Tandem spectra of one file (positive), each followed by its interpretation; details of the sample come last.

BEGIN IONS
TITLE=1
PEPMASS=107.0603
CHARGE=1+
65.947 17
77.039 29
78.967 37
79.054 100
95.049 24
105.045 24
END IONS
Composition C6H7N2+; not identified further. Elutes at 1.0 min.

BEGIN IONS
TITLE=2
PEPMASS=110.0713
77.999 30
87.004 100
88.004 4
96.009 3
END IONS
Composition C5H8N3+; not identified further. This scan alone may not settle the call. Much of the strong signal is not assigned to this ion. Elutes at 1.0 min.

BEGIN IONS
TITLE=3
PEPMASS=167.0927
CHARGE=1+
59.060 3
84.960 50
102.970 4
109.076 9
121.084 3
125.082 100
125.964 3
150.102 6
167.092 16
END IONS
Ion C7H11N4O+, likely [M+H]+ of C7H10N4O; structure open. Likely class: Organonitrogen compounds. Elutes at 1.0 min.
Candidates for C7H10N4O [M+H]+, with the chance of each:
- CC(=O)Nc1nc(C)nc(C)n1 (in silico): 0.09
- CC(=O)Nc1nnc(C)c(C)n1 (in silico): 0.08
- something else: 0.83
Peaks:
- m/z 167.092 C7H11N4O+ (precursor)
- m/z 125.082 C5H9N4+
- m/z 109.076 C6H9N2+

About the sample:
Organism or sample type: Mus musculus
MS platform: Q Exactive
Data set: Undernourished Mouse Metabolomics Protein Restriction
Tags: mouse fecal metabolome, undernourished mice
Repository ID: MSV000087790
